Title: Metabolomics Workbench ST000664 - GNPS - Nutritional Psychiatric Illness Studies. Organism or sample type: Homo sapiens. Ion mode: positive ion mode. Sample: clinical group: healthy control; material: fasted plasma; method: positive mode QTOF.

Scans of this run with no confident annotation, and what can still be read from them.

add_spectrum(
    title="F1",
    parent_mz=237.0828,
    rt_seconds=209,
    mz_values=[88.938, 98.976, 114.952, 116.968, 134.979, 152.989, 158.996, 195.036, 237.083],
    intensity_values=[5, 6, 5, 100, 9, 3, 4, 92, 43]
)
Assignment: Probably not a sample metabolite as such: calcium adduct ion, CaC8H21O3S+.

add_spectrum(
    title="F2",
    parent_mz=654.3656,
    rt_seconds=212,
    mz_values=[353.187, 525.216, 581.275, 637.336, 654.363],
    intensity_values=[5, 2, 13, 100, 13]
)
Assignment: Formula candidates: C41H47F3N3O+ (score 0.09, explains 100%); C40H49FN3O4+ (score 0.09, explains 100%).

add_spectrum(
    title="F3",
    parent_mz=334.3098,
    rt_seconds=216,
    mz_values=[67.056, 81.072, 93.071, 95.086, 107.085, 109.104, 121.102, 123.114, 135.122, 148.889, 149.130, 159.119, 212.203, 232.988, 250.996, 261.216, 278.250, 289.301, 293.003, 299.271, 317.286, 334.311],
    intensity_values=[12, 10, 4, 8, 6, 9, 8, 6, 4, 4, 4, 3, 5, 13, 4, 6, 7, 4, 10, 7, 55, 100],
    assignment=["", "", "C7H9+", "C7H11+", "C8H11+", "", "C9H13+", "", "", "", "", "", "C13H26NO+ loss of C9H14", "", "", "", "C18H32NO+ loss of C4H8", "", "", "", "C22H37O+ loss of NH3", "C22H40NO+ (precursor)"]
)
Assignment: The ion is C22H40NO+. This scan alone may not settle the call.

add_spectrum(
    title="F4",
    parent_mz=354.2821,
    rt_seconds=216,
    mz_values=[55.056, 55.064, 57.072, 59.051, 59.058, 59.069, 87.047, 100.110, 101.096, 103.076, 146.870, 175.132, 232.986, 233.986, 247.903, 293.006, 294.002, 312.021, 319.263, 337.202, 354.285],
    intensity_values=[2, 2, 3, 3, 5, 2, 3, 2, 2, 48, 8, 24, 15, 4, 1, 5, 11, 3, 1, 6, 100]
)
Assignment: Tentative composition C17H40NO6+. This scan alone may not settle the call.

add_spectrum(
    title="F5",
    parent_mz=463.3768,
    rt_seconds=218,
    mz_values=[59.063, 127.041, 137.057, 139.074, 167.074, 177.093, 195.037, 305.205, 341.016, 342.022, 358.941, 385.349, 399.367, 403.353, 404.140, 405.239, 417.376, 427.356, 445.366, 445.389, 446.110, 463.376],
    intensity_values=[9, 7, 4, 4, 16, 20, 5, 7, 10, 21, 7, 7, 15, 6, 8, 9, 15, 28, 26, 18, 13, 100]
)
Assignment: Tentative composition C29H51O4+.

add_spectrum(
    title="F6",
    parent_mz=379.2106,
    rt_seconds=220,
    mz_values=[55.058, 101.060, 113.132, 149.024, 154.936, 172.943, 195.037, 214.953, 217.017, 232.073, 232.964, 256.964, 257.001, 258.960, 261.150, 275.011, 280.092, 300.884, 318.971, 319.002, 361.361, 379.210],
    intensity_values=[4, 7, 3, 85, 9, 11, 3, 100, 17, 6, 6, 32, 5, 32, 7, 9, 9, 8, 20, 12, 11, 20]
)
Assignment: Tentative composition C21H31O6+. Another ion of the same compound would help confirm this. Much of the strong signal is not assigned to this ion.

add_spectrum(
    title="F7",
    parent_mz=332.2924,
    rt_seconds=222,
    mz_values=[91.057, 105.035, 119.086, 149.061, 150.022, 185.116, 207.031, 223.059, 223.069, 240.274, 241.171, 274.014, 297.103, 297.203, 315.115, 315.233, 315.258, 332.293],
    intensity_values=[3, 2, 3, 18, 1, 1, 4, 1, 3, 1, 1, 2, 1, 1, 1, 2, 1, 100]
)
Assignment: Tentative composition C20H39NNaO+. Another ion of the same compound would help confirm this.

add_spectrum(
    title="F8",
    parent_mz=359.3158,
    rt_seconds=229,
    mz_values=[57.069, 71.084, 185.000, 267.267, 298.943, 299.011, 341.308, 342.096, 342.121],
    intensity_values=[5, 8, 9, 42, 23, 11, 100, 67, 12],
    assignment=["C4H9+", "", "", "C18H35O+ loss of C3H8O3", "", "", "C21H41O3+ loss of H2O", "", ""]
)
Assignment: Tentative composition C21H43O4+. This scan alone may not settle the call.

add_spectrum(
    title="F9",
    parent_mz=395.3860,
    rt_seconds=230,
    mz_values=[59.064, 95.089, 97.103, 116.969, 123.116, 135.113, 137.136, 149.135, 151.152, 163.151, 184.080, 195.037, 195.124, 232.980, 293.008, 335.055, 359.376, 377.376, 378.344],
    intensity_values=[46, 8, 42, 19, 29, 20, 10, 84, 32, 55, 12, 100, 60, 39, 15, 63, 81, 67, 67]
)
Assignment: Tentative composition C26H51O2+. This scan alone may not settle the call.

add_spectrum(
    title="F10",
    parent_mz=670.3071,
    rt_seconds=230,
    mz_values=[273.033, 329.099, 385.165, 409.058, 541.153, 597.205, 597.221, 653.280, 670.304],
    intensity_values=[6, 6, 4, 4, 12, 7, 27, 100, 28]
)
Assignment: Formula candidates: C38H44N3O8+ (score 0.31, explains 88%).

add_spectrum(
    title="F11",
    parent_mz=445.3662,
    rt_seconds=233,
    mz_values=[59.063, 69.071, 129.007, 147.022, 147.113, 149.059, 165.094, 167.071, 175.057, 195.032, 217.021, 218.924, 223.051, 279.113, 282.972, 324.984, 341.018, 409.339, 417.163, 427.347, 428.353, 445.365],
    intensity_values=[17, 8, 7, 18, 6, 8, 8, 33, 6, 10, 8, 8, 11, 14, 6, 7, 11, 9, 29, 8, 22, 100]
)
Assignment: Tentative composition C29H49O3+.

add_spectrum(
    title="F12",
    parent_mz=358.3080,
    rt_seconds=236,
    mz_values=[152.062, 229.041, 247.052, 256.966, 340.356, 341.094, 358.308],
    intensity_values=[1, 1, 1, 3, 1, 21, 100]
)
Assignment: The ion is C22H41NNaO+. Another ion of the same compound would help confirm this.

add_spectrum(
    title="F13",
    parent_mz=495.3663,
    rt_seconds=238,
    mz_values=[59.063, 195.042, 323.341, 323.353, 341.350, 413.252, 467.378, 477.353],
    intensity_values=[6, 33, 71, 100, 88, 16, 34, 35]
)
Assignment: Tentative composition C29H51O6+. Another ion of the same compound would help confirm this.

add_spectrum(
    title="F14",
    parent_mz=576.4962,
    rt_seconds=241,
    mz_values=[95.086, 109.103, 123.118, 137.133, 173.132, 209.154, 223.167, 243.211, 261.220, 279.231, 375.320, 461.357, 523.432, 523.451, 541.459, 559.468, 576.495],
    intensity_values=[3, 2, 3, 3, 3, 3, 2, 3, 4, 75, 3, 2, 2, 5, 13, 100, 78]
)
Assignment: Likely formula C36H62O4 ([M+NH4]+, ion C36H66NO4+).

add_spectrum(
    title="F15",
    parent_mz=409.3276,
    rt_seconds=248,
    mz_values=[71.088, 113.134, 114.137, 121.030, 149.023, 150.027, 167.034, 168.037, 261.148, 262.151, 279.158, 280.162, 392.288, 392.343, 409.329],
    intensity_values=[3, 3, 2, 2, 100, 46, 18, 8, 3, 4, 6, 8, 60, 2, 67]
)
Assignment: The ion is C23H46NaO4+. Another ion of the same compound would help confirm this.

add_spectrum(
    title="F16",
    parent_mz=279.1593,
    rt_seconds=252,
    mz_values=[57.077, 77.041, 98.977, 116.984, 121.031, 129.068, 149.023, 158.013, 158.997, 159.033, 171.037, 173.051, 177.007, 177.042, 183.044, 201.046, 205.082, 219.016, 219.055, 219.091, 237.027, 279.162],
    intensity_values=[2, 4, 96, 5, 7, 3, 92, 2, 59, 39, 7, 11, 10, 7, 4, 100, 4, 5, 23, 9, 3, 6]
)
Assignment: Tentative composition C16H23O4+. May be an in-source fragment.

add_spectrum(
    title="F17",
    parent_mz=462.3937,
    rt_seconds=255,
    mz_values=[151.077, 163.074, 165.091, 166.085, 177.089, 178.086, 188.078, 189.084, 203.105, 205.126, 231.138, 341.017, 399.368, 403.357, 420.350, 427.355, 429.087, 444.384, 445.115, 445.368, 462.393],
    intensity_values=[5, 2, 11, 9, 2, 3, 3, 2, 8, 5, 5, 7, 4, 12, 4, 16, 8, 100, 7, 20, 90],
    assignment=["", "", "C10H13O2+", "", "", "", "", "", "", "", "C15H19O2+", "", "", "C27H47O2+ loss of C2H5NO", "", "C29H47O2+ loss of H2O + NH3", "", "C29H50NO2+ loss of H2O", "", "C29H49O3+ loss of NH3", "C29H52NO3+ (precursor)"]
)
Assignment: Tentative composition C29H52NO3+.

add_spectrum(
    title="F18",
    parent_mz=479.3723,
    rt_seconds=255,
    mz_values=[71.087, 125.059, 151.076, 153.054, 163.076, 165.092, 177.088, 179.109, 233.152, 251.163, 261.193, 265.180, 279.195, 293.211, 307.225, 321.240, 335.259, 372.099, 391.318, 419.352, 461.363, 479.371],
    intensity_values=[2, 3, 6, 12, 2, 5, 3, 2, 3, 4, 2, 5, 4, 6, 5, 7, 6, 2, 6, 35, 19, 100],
    assignment=["C5H11+", "", "C9H11O2+", "C8H9O3+", "C10H11O2+", "C10H13O2+", "", "", "C15H21O2+", "C15H23O3+", "", "C16H25O3+", "C17H27O3+", "C18H29O3+ loss of C11H22O2", "C19H31O3+ loss of C10H20O2", "", "C21H35O3+ loss of C8H16O2", "", "C25H43O3+ loss of C4H8O2", "C27H47O3+ loss of C2H4O2", "C29H49O4+ loss of H2O", "C29H51O5+ (precursor)"]
)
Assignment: Likely formula C29H50O5 ([M+H]+, ion C29H51O5+).

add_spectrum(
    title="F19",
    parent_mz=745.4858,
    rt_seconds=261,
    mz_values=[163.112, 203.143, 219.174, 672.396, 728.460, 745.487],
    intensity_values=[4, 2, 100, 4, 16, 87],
    assignment=["C11H15O+", "", "C15H23O+", "", "C44H62N3O6+ loss of NH3", "C44H65N4O6+ (precursor)"]
)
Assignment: Tentatively CC(C)(C)c1cc(Cn2c(=O)n(Cc3cc(C(C)(C)C)c(O)c(C(C)(C)C)c3)c(=O)n(Cc3cc(C(C)(C)C)c(O)c(C(C)(C)C)c3)c2=O)ccc1O (C44H61N3O6, [M+NH4]+). Class: Benzene and substituted derivatives.
Candidates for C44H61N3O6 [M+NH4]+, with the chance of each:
  CC(C)(C)c1cc(Cn2c(=O)n(Cc3cc(C(C)(C)C)c(O)c(C(C)(C)C)c3)c(=O)n(Cc3cc(C(C)(C)C)c(O)c(C(C)(C)C)c3)c2=O)ccc1O: 0.67
  none of these: 0.33

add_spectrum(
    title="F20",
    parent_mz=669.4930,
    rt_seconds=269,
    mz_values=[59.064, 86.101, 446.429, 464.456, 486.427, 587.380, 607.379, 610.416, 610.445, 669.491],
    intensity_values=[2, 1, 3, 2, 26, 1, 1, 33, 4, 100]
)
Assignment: Tentative composition C35H71N2NaO6P+. This scan alone may not settle the call.

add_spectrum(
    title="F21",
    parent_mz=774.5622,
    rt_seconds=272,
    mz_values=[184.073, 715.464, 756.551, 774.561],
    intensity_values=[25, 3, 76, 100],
    assignment=["C5H15NO4P+", "", "C42H79NO8P+ loss of H2O", "C42H81NO9P+ (precursor)"]
)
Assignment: Tentatively the lipid PC 34:2;O (C42H80NO9P, [M+H]+). This scan alone may not settle the call.

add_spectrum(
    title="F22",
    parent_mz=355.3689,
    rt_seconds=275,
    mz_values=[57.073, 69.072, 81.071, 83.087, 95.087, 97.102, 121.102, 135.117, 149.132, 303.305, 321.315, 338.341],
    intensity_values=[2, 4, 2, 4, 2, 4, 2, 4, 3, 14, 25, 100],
    assignment=["", "", "", "", "", "", "", "", "", "", "", "C22H44NO+ loss of NH3"]
)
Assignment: Tentative composition C22H47N2O+.
